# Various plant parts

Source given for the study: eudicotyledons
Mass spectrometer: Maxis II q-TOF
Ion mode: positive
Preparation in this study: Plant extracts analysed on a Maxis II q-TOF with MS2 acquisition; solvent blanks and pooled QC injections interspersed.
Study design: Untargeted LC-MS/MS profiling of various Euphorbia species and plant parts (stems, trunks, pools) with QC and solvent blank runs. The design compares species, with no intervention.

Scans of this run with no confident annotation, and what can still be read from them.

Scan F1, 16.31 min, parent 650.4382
81.070 12 C6H9+
85.064 11 C5H9O+
93.070 31 C7H9+
95.049 57 C6H7O+
95.086 20 C7H11+
107.085 21 C8H11+
109.066 28
109.101 13 C8H13+
119.085 13 C9H11+
121.101 70
123.078 16
123.118 12
131.085 13 C10H11+
133.100 20
135.079 14 C9H11O+
135.117 20
137.097 16
145.098 21
147.116 17
149.096 25 C10H13O+
151.111 17 C10H15O+
161.096 15 C11H13O+
163.113 18
165.126 100 C11H17O+
173.130 11
179.107 11 C11H15O2+
180.115 30 C11H16O2+•
181.121 23 C11H17O2+
191.143 47 C13H19O+
209.152 20 C13H21O2+
261.221 13 C18H29O+
298.226 13
335.258 29 C21H35O3+
337.273 26 C21H37O3+
597.484 14
615.496 40
Best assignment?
Best ion formula, uncertain: C40H60NO6+.

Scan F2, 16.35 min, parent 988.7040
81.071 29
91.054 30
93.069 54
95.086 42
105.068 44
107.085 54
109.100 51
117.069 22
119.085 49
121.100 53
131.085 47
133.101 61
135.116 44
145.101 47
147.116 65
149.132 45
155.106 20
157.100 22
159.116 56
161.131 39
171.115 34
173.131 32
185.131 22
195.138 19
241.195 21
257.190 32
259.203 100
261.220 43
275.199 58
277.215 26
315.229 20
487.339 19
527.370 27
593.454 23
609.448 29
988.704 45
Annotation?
By mass alone: 157.100 C12H13+, 149.132 C11H17+, 131.085 C10H11+, 119.085 C9H11+, 117.069 C9H9+, 109.100 C8H13+, 107.085 C8H11+, 95.086 C7H11+, 93.069 C7H9+, 91.054 C7H7+, 81.071 C6H9+.

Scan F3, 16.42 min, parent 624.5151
95.085 5 C7H11+
105.069 4 C8H9+
107.085 4
109.100 6 C8H13+
119.083 9
121.099 5
131.085 3
133.101 10
135.116 9
137.058 4
145.102 5
147.116 18
149.131 5 C11H17+
159.115 7
161.132 14
171.114 4
173.134 4
175.147 6 C13H19+
185.131 4
231.211 6 C17H27+
239.237 5 C16H31O+
241.195 24 C18H25+
259.204 96 C18H27O+
260.208 10
277.179 15 C17H25O3+
277.212 4
313.272 100 C19H37O3+
314.277 13
315.231 7 C21H31O2+
333.240 65 C21H33O3+
334.245 8
351.214 4
571.468 17 C37H63O4+ loss of 2 H2O + NH3
572.468 4
589.477 59
590.480 14
Identity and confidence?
Best ion formula, uncertain: C37H70NO6+.

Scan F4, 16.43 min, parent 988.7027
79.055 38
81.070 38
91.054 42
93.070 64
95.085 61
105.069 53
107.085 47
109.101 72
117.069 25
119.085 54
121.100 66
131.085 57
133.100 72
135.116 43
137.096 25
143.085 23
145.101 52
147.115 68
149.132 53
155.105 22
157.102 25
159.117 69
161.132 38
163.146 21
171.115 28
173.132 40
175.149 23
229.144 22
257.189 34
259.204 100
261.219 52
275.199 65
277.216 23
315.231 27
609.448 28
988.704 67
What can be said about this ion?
By mass alone: 173.132 C13H17+, 149.132 C11H17+, 143.085 C11H11+, 131.085 C10H11+, 119.085 C9H11+, 117.069 C9H9+, 109.101 C8H13+, 107.085 C8H11+, 105.069 C8H9+, 95.085 C7H11+, 93.070 C7H9+, 91.054 C7H7+, 81.070 C6H9+, 79.055 C6H7+.

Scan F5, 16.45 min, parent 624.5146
85.102 3
95.086 5 C7H11+
105.068 4
109.101 5 C8H13+
119.084 5 C9H11+
121.099 5
131.085 3
133.101 12
135.116 7
137.059 7 C8H9O2+
145.103 5
147.116 15
149.131 5 C11H17+
159.117 7
161.131 13
171.115 3
173.133 5 C13H17+
175.148 5 C13H19+
231.175 3
231.209 7 C17H27+
239.236 7 C16H31O+
241.194 20 C18H25+
249.185 3
259.205 83 C18H27O+
260.208 8
277.179 28 C17H25O3+
313.273 100 C19H37O3+
314.276 11
315.229 7
333.241 62 C21H33O3+
334.244 7
351.215 8
571.470 20 C37H63O4+ loss of 2 H2O + NH3
572.472 4
589.478 57 C37H65O5+ loss of H2O + NH3
590.483 12
What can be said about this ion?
Best ion formula, uncertain: C37H70NO6+.

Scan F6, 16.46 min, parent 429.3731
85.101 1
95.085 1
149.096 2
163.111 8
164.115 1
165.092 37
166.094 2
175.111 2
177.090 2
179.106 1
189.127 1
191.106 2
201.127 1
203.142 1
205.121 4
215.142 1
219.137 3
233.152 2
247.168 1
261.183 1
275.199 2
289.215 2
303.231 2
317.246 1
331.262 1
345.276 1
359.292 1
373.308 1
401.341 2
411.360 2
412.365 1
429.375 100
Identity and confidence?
By mass alone: 165.092 C10H13O2+. Tentative formulas, best first: C26H53O2S+ (score 0.11, explains 62%).

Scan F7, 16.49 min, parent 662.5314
91.054 7 C7H7+
93.070 8 C7H9+
95.086 8 C7H11+
105.069 12 C8H9+
107.085 8 C8H11+
109.101 7 C8H13+
119.085 16 C9H11+
121.101 21
133.101 36
135.117 7
137.095 6
145.101 5
147.116 25
149.096 5 C10H13O+
149.132 6 C11H17+
153.090 6 C9H13O2+
159.116 15
161.132 64
167.107 6 C10H15O2+
171.116 10 C13H15+
173.132 17 C13H17+
179.105 5
181.121 5 C11H17O2+
183.117 10 C14H15+
187.112 5 C13H15O+
193.121 8 C12H17O2+
197.132 9 C15H17+
201.126 5 C14H17O+
211.147 5 C16H19+
215.179 8 C16H23+
229.159 9 C16H21O+
239.179 48 C18H23+
240.183 4
257.189 24 C18H25O+
275.200 100 C18H27O2+
276.203 10
Identity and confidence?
C40H72NO6+; most likely C40H68O6 as [M+NH4]+. No structure assigned.

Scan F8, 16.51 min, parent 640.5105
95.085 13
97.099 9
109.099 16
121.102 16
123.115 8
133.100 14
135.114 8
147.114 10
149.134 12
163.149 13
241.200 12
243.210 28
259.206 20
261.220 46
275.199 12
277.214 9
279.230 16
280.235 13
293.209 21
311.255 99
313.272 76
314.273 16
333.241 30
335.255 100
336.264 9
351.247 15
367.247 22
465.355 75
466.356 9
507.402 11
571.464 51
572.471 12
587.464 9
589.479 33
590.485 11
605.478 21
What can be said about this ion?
C37H70NO7+; most likely C37H66O7 as [M+NH4]+. No structure assigned.

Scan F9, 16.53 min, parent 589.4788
93.070 4
95.087 10
97.101 6 C7H13+
105.069 5 C8H9+
107.084 4
109.102 4
119.087 6
121.099 7
131.085 6 C10H11+
133.103 11
135.115 9
145.101 8
147.118 18
149.098 4
149.133 7 C11H17+
159.113 8
161.131 14
163.150 4
171.113 4
173.135 5
175.147 5 C13H19+
177.053 3
231.211 9 C17H27+
239.234 8
241.193 17 C18H25+
259.204 99 C18H27O+
260.208 10
313.271 100 C19H37O3+
314.275 12
315.227 7
333.240 76 C21H33O3+
334.243 6
351.249 5
571.470 18 C37H63O4+ loss of H2O
572.484 4
589.479 44 C37H65O5+ precursor
What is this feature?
C37H65O5+; most likely C37H64O5 as [M+H]+. No structure assigned.

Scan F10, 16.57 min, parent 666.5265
83.087 7
93.070 10 C7H9+
95.087 7
109.102 8
119.085 12 C9H11+
121.102 20
133.101 10
135.115 14
145.105 11
147.117 20
149.129 7
159.117 11
161.132 13
173.134 9
185.129 7
217.159 8 C15H21O+
229.138 7
241.195 13 C18H25+
257.186 7
259.203 26 C18H27O+
265.254 9
275.200 21 C18H27O2+
301.214 7 C20H29O2+
313.271 10 C19H37O3+
333.242 60 C21H33O3+
334.243 7
339.288 100 C21H39O3+
340.296 9
349.239 14 C24H31NO+•
493.386 9 C30H53O5+ loss of C9H19NO2
533.415 10 C33H57O5+ loss of C6H15NO2
573.447 8 C36H61O5+ loss of C3H11NO2
597.486 19
615.492 43
616.494 15
631.487 8
Annotation?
Best ion formula, uncertain: C39H72NO7+.

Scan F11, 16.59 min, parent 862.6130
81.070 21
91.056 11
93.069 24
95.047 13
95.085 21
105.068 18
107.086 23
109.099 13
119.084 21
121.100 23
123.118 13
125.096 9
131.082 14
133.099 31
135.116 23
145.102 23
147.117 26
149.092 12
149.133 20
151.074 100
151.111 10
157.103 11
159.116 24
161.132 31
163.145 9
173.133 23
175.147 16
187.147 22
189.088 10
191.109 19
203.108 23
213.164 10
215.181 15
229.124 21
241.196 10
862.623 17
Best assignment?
By mass alone: 149.133 C11H17+, 125.096 C8H13O+, 119.084 C9H11+, 107.086 C8H11+, 95.085 C7H11+, 93.069 C7H9+, 81.070 C6H9+.

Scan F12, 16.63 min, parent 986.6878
79.055 27 C6H7+
81.070 61 C6H9+
91.054 47 C7H7+
93.070 66 C7H9+
95.085 66 C7H11+
105.070 58 C8H9+
107.085 56 C8H11+
109.064 29 C7H9O+
109.101 42 C8H13+
119.085 61 C9H11+
121.101 90
131.085 73 C10H11+
133.101 65
135.116 66
145.101 77
147.117 77
149.095 33 C10H13O+
149.132 32 C11H17+
157.098 28
159.118 75
161.130 40
173.131 39
195.101 90 C11H15O3+
209.119 28 C15H15N+•
257.188 30 C18H25O+
259.204 100 C18H27O+
261.220 45 C18H29O+
273.182 26
275.200 77 C18H27O2+
315.231 34 C21H31O2+
335.256 61 C21H35O3+
501.355 31 C31H49O5+
529.379 34
593.455 44 C39H61O4+
609.446 38 C39H61O5+
986.684 59 C57H96NO12+ precursor
What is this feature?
Best ion formula, uncertain: C57H96NO12+.

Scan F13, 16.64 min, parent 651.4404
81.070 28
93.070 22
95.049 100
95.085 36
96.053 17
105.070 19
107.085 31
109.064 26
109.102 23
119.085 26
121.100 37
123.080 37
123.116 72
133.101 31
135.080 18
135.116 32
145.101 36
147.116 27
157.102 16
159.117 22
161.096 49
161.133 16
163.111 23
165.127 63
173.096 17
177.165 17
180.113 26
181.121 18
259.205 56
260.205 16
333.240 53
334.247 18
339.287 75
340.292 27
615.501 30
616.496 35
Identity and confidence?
By mass alone: 123.116 C9H15+, 119.085 C9H11+, 107.085 C8H11+, 105.070 C8H9+, 95.085 C7H11+, 93.070 C7H9+, 81.070 C6H9+. Tentative formulas, best first: C37H63O9+ (score 0.41, explains 83%); C35H64NaO9+ (score 0.14, explains 83%).

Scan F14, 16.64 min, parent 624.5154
71.087 8
81.070 8 C6H9+
83.087 6
93.070 8 C7H9+
95.086 9 C7H11+
109.099 8
119.086 10 C9H11+
121.101 9
131.087 7
133.100 16
135.118 19
145.103 6
147.116 25
149.131 11 C11H17+
159.116 18
161.133 15
173.131 7 C13H17+
175.148 9 C13H19+
231.211 9 C17H27+
241.193 20
259.205 97 C18H27O+
260.208 8
261.227 7
275.202 6
277.214 14 C18H29O2+
311.258 8 C19H35O3+
313.273 100 C19H37O3+
314.275 19
315.230 6 C21H31O2+
333.241 80 C21H33O3+
334.243 7
335.255 13 C21H35O3+
571.468 13 C37H63O4+ loss of 2 H2O + NH3
588.461 16
589.477 66
590.479 8
Annotation?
Best ion formula, uncertain: C37H70NO6+.

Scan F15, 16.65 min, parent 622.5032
93.070 5 C7H9+
95.085 13 C7H11+
97.099 7
105.070 8 C8H9+
107.085 9 C8H11+
109.100 8 C8H13+
119.083 9
121.101 9
123.117 6 C9H15+
131.086 9
133.101 14
135.115 8
137.094 5
145.100 7
147.116 8
149.132 7 C11H17+
159.118 15
161.131 10
171.116 6 C13H15+
173.130 14
187.148 5 C14H19+
213.166 5
227.181 5
239.180 6
257.185 8
259.205 7 C18H27O+
275.199 41 C18H27O2+
276.202 5
291.231 11 C19H31O2+
313.273 69 C19H37O3+
314.281 8
349.234 46 C21H33O4+
350.242 7
537.502 8
587.464 100 C37H63O5+ loss of H2O + NH3
588.467 20
What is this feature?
Best ion formula, uncertain: C37H68NO6+.

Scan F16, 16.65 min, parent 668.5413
81.070 12 C6H9+
93.068 9
95.086 15 C7H11+
107.086 8 C8H11+
109.101 10 C8H13+
123.115 9
133.104 8
135.116 7
147.117 11
159.117 8
173.133 7
193.121 9 C12H17O2+
229.144 8 C12H21O4+
261.219 10 C18H29O+
263.234 9
269.173 9 C15H25O4+
275.199 27 C18H27O2+
335.259 9 C21H35O3+
337.273 100 C21H37O3+
338.282 14 C24H36N+
339.288 14 C21H39O3+
341.302 82 C21H41O3+
342.311 7
349.238 20 C21H33O4+
495.405 17 C30H55O5+ loss of C9H19NO2
519.401 58
520.403 10
535.433 36 C33H59O5+ loss of C6H15NO2
547.435 9
575.469 10 C36H63O5+ loss of C3H11NO2
599.499 32
600.505 8
615.492 19
617.510 57
618.517 14
633.511 12
Best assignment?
Best ion formula, uncertain: C39H74NO7+.
